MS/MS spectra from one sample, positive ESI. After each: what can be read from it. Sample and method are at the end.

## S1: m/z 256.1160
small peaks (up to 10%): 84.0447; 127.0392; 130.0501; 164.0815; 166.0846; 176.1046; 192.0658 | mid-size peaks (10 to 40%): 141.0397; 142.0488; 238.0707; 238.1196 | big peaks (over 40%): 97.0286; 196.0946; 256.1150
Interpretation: [M+Na]+ of C10H19NO5; a weak lead is CC(C)CC(NC(C(=O)O)C(C)O)C(=O)O or something close to it. Class: Carboxylic acids and derivatives. Retention 0.6 min.
Chance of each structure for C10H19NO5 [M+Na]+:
- CC(C)CC(NC(C(=O)O)C(C)O)C(=O)O (55%)
- CC(C)CC(NCC(O)CC(=O)O)C(=O)O (in silico) (4%)
- other (41%)
Annotated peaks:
- 256.1150 C10H19NNaO5+ precursor
- 196.0946 C8H15NNaO3+ loss of C2H4O2
- 176.1046 C9H15NNaO+ loss of CH4O4
- 166.0846 C7H13NNaO2+ loss of C3H6O3
- 130.0501 C5H8NO3+
- 127.0392 C6H7O3+
- 97.0286 C5H5O2+
- 84.0447 C4H6NO+

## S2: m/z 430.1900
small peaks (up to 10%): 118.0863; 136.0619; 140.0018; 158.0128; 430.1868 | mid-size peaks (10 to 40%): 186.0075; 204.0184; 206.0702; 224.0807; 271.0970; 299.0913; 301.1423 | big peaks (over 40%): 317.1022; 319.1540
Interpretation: Low-mass fragments fit 136.0619 C5H6N5+, 118.0863 C5H12NO2+. Formula: undetermined. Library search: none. Retention 0.6 min.

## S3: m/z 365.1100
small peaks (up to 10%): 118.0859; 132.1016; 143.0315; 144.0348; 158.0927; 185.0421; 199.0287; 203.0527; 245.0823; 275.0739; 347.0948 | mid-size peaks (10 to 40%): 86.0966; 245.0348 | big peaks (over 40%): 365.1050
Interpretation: Low-mass fragments fit 158.0927 C6H12N3O2+, 118.0859 C5H12NO2+, 86.0966 C5H12N+. Commonly read as 86.0966 (leucine or isoleucine immonium), though other structures fit. Formula: undetermined. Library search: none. Retention 0.7 min.

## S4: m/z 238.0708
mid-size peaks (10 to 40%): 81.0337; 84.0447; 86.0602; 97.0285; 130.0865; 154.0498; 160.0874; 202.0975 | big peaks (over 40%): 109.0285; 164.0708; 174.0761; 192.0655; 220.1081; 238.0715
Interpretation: Ion formula C11H12NO5+; adduct and structure open. Retention 0.7 min.
Annotated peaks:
- 238.0715 C11H12NO5+ precursor
- 192.0655 C10H10NO3+ loss of CH2O2
- 164.0708 C9H10NO2+ loss of C2H2O3
- 154.0498 C7H8NO3+ loss of C4H4O2
- 109.0285 C6H5O2+
- 97.0285 C5H5O2+
- 86.0602 C4H8NO+
- 84.0447 C4H6NO+
- 81.0337 C5H5O+

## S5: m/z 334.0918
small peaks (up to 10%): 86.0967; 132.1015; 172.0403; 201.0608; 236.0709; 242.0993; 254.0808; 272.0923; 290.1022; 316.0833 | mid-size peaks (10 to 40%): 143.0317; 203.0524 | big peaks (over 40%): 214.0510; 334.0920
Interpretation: C11H21NNaO7S+; most likely C11H21NO7S as [M+Na]+. No structure assigned. Retention 0.7 min.
Chance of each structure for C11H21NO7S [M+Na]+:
- CSCCC(NC(C=O)C(O)C(O)C(O)CO)C(=O)O (in silico) (12%)
- other (88%)
Annotated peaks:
- 334.0920 C11H21NNaO7S+ precursor
- 316.0833 C11H19NNaO6S+ loss of H2O
- 290.1022 C10H21NNaO5S+ loss of CO2
- 272.0923 C10H19NNaO4S+ loss of CH2O3
- 242.0993 C9H17NNaO5+ loss of C2H4O2S
- 214.0510 C7H13NNaO3S+
- 203.0524 C6H12NaO6+
- 172.0403 C5H11NNaO2S+
- 143.0317 C4H8NaO4+
- 132.1015 C6H14NO2+
- 86.0967 C5H12N+

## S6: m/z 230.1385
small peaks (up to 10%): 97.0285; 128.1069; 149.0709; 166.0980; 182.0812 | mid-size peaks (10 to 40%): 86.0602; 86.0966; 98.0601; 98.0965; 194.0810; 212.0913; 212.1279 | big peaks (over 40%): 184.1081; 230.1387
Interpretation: Tentative composition C11H20NO4+. A better scan would help confirm this. Retention 0.7 min.

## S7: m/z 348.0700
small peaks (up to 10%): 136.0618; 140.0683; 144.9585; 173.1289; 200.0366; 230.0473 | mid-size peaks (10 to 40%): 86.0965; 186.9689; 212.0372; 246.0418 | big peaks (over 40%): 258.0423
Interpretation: Low-mass fragments fit 136.0618 C5H6N5+, 86.0965 C5H12N+. Commonly read as 86.0965 (leucine or isoleucine immonium), though other structures fit. Formula: undetermined. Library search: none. Retention 0.9 min.

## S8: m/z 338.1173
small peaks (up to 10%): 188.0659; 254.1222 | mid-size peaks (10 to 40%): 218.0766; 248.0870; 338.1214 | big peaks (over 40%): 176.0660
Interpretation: Tentative formulas, best first: C15H20N3O4S+ 0.81. The first would be C15H19N3O4S as [M+H]+. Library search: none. Retention 0.9 min.

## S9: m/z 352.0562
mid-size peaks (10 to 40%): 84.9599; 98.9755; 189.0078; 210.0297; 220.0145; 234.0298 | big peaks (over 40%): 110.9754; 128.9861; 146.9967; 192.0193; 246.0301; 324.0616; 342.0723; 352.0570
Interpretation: Precursor loses CO to 324.0616, C5H8O4 to 220.0145. Tentative formulas, best first: C10H20KNO8P+ 0.52. The first would be C10H20NO8P as [M+K]+. Assuming C10H20KNO8P+: fragments: 324.0616 C9H20KNO7P+, 246.0301 C7H14KNO4P+, 234.0298 C6H14KNO4P+, 220.0145 C5H12KNO4P+, 210.0297 C4H14KNO4P+, 192.0193 C4H12KNO3P+, 189.0078 C5H11KO3P+. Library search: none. Retention 1.3 min.

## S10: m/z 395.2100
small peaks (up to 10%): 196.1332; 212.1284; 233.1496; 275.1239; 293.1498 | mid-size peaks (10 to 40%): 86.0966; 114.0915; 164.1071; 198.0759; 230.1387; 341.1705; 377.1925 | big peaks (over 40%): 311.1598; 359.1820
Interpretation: Low-mass fragments fit 164.1071 C10H14NO+, 114.0915 C6H12NO+, 86.0966 C5H12N+. Commonly read as 86.0966 (leucine or isoleucine immonium), though other structures fit. Formula: undetermined. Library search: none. Retention 1.4 min.

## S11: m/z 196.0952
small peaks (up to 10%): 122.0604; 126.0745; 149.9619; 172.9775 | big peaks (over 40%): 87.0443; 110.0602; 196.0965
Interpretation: C10H14NO3+; most likely C10H13NO3 as [M+H]+. No structure assigned. Retention 1.5 min.
Annotated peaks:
- 196.0965 C10H14NO3+ precursor
- 110.0602 C6H8NO+ loss of C4H6O2
- 87.0443 C4H7O2+

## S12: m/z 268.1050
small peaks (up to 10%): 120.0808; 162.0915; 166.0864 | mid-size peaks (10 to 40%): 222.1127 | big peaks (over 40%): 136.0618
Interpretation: C10H14N5O4+; most likely C10H13N5O4 as [M+H]+. No structure assigned. A better scan would help confirm this. Retention 1.6 min.
Chance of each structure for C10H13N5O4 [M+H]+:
- Adenosine, Nc1ncnc2c1ncn2C1OC(CO)C(O)C1O (11%)
- 2-(hydroxymethyl)-5-(2-imino-1H-purin-9-yl)oxolane-3,4-diol, N=c1nc2c(c[nH]1)ncn2C1OC(CO)C(O)C1O (4%)
- other (85%)
Annotated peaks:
- 136.0618 C5H6N5+
- 120.0808 C8H10N+

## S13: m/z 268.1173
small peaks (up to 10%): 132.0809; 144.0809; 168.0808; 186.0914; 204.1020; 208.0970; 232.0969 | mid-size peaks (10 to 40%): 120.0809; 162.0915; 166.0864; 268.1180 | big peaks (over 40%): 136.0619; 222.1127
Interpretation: C13H18NO5+; most likely C13H17NO5 as [M+H]+. No structure assigned. Retention 1.7 min.

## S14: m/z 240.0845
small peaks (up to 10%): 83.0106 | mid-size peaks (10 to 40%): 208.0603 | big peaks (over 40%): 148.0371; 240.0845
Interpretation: Tentative composition C9H15NNaO5+. This ion alone may not settle the call. Retention 2.3 min.
Annotated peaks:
- 240.0845 C9H15NNaO5+ precursor
- 148.0371 C6H7NNaO2+ loss of C3H8O3
- 83.0106 C2H4NaO2+

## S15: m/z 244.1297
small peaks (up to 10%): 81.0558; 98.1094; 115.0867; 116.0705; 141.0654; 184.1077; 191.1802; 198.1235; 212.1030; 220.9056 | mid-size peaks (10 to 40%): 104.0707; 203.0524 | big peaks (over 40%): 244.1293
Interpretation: Tentative composition C10H18N3O4+. This ion alone may not settle the call. Retention 2.5 min.
Annotated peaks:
- 244.1293 C10H18N3O4+ precursor
- 212.1030 C9H14N3O3+ loss of CH4O
- 198.1235 C9H16N3O2+ loss of CH2O2
- 184.1077 C8H14N3O2+ loss of C2H4O2
- 141.0654 C6H9N2O2+
- 116.0705 C5H10NO2+
- 115.0867 C5H11N2O+
- 104.0707 C4H10NO2+

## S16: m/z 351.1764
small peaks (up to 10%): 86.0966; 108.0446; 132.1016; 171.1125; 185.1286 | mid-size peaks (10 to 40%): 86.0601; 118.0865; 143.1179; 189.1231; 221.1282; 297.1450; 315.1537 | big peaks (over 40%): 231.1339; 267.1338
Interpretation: C14H27N2O8+; most likely C14H26N2O8 as [M+H]+. No structure assigned. Retention 2.5 min.
Annotated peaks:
- 297.1450 C14H21N2O5+ loss of 3 H2O
- 267.1338 C13H19N2O4+ loss of CH8O4
- 231.1339 C10H19N2O4+
- 221.1282 C12H17N2O2+
- 189.1231 C8H17N2O3+
- 185.1286 C9H17N2O2+
- 143.1179 C7H15N2O+
- 118.0865 C5H12NO2+
- 108.0446 C6H6NO+
- 86.0966 C5H12N+
- 86.0601 C4H8NO+

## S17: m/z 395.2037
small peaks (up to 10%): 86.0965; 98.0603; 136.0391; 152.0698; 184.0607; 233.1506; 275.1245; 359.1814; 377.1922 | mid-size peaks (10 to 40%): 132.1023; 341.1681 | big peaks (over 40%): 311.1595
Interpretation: C16H31N2O9+; most likely C16H30N2O9 as [M+H]+. No structure assigned. Retention 2.7 min.
Annotated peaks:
- 311.1595 C15H23N2O5+ loss of CH8O4
- 233.1506 C10H21N2O4+
- 136.0391 C7H6NO2+
- 132.1023 C6H14NO2+
- 86.0965 C5H12N+

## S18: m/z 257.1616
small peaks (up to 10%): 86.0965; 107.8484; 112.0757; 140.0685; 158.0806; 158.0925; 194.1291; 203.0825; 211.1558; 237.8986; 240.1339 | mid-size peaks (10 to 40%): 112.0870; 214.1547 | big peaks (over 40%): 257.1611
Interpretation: C11H21N4O3+; most likely C11H20N4O3 as [M+H]+. No structure assigned. Retention 3.1 min.
Annotated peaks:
- 257.1611 C11H21N4O3+ precursor
- 240.1339 C11H18N3O3+ loss of NH3
- 214.1547 C10H20N3O2+ loss of HNCO
- 211.1558 C10H19N4O+ loss of CH2O2
- 194.1291 C10H16N3O+ loss of CH5NO2
- 158.0925 C6H12N3O2+ loss of C5H9NO
- 158.0806 C7H12NO3+ loss of C4H9N3
- 140.0685 C5H8N4O+•
- 112.0870 C5H10N3+
- 112.0757 C6H10NO+
- 86.0965 C5H12N+

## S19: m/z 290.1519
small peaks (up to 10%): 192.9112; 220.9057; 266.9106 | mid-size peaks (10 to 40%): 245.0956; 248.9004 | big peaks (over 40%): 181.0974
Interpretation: Tentative composition C12H24N3O3S+. Retention 3.2 min.
Annotated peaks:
- 245.0956 C10H17N2O3S+ loss of C2H7N
- 181.0974 C9H13N2O2+

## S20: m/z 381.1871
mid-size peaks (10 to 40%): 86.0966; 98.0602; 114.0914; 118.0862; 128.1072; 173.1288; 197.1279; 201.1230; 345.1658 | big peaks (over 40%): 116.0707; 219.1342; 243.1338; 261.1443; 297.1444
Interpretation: C15H29N2O9+; most likely C15H28N2O9 as [M+H]+. No structure assigned. Retention 3.2 min.
Annotated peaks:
- 345.1658 C15H25N2O7+ loss of 2 H2O
- 297.1444 C14H21N2O5+ loss of CH8O4
- 261.1443 C11H21N2O5+
- 243.1338 C11H19N2O4+
- 219.1342 C9H19N2O4+
- 201.1230 C9H17N2O3+
- 197.1279 C10H17N2O2+
- 173.1288 C8H17N2O2+
- 128.1072 C7H14NO+
- 118.0862 C5H12NO2+
- 116.0707 C5H10NO2+
- 114.0914 C6H12NO+
- 98.0602 C5H8NO+
- 86.0966 C5H12N+

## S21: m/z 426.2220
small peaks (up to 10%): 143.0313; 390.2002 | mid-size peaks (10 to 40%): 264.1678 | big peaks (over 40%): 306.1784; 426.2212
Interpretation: C18H33N3NaO7+; most likely C18H33N3O7 as [M+Na]+. No structure assigned. This ion alone may not settle the call. Retention 3.7 min.
Annotated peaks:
- 426.2212 C18H33N3NaO7+ precursor
- 306.1784 C14H25N3NaO3+
- 264.1678 C12H23N3NaO2+
- 143.0313 C4H8NaO4+

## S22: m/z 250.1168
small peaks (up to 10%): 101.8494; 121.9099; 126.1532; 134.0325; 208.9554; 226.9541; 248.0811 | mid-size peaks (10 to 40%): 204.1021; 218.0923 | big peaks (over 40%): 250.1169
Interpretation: Ion formula C10H17N3NaO3+; adduct and structure open. This ion alone may not settle the call. Retention 3.8 min.

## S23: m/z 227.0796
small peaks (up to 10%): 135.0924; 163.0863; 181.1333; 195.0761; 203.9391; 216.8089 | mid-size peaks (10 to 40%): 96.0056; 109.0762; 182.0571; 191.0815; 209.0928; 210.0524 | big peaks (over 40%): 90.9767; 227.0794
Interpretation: Ion formula C11H12N2NaO2+; adduct and structure open. Retention 3.8 min.
Annotated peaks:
- 227.0794 C11H12N2NaO2+ precursor
- 210.0524 C11H9NNaO2+ loss of NH3
- 191.0815 C10H11N2O2+ loss of CHNa
- 182.0571 C10H9NNaO+ loss of CH3NO
- 163.0863 C9H11N2O+ loss of C2HNaO
- 135.0924 C8H11N2+ loss of C3HNaO2
- 109.0762 C6H9N2+
- 96.0056 C2H3NNaO2+

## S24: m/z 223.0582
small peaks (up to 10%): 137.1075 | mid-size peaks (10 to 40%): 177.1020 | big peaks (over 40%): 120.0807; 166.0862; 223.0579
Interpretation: Formula: undetermined. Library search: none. Retention 4.0 min.

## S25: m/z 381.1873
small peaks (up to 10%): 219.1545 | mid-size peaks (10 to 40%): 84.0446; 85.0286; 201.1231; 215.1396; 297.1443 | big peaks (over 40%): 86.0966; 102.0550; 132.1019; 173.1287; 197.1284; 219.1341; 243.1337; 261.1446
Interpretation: C15H29N2O9+; most likely C15H28N2O9 as [M+H]+. No structure assigned. Retention 4.1 min.
Annotated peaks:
- 297.1443 C14H21N2O5+ loss of CH8O4
- 261.1446 C11H21N2O5+
- 243.1337 C11H19N2O4+
- 219.1341 C9H19N2O4+
- 215.1396 C10H19N2O3+
- 201.1231 C9H17N2O3+
- 197.1284 C10H17N2O2+
- 173.1287 C8H17N2O2+
- 132.1019 C6H14NO2+
- 102.0550 C4H8NO2+
- 86.0966 C5H12N+
- 85.0286 C4H5O2+
- 84.0446 C4H6NO+

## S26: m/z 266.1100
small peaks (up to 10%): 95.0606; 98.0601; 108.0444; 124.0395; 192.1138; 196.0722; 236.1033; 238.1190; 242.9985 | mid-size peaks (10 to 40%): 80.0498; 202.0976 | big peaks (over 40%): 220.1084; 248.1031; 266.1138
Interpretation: Low-mass fragments fit 124.0395 C6H6NO2+, 108.0444 C6H6NO+, 98.0601 C5H8NO+, 95.0606 C5H7N2+, 80.0498 C5H6N+. Formula: undetermined. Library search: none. Retention 4.2 min.

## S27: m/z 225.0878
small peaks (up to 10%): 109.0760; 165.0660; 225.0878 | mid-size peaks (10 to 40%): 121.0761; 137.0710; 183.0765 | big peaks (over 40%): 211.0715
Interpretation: C10H13N2O4+; most likely C10H12N2O4 as [M+H]+. No structure assigned. Retention 4.2 min.
Annotated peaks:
- 225.0878 C10H13N2O4+ precursor
- 211.0715 C9H11N2O4+ loss of CH2
- 183.0765 C8H11N2O3+ loss of C2H2O
- 165.0660 C8H9N2O2+ loss of C2H4O2
- 137.0710 C7H9N2O+ loss of C3H4O3
- 121.0761 C7H9N2+
- 109.0760 C6H9N2+

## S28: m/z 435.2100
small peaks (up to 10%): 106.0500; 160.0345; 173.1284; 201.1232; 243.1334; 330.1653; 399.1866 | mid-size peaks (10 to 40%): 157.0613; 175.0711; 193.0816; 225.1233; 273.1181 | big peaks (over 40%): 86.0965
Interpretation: Low-mass fragments fit 173.1284 C8H17N2O2+, 157.0613 C6H9N2O3+, 106.0500 C3H8NO3+, 86.0965 C5H12N+. Commonly read as 86.0965 (leucine or isoleucine immonium), though other structures fit. Tentative formulas, best first: C17H31N4O9+ 0.13. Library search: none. Retention 4.6 min.

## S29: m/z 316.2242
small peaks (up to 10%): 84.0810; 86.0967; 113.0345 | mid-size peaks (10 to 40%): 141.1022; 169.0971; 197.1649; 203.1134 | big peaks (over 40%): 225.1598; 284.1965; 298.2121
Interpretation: Tentative composition C15H30N3O4+. Retention 4.6 min.
Annotated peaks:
- 298.2121 C15H28N3O3+ loss of H2O
- 284.1965 C14H26N3O3+ loss of CH4O
- 225.1598 C12H21N2O2+ loss of C3H9NO2
- 197.1649 C11H21N2O+
- 169.0971 C8H13N2O2+
- 141.1022 C7H13N2O+
- 86.0967 C5H12N+
- 84.0810 C5H10N+

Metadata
Acquired on: Q-Exactive
Study design: Interaction between the fungus Fusarium culmorum and the bacterium Serratia plymuthica grown on PDA agar plates. Extracts from the interaction zone are compared with the monocultures and the medium alone using untargeted metabolomics.
Preparation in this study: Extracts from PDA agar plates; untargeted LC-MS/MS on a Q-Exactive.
Sample: medium: PDA agar; run type: medium control
Project: Fusarium - Serratia Interaction
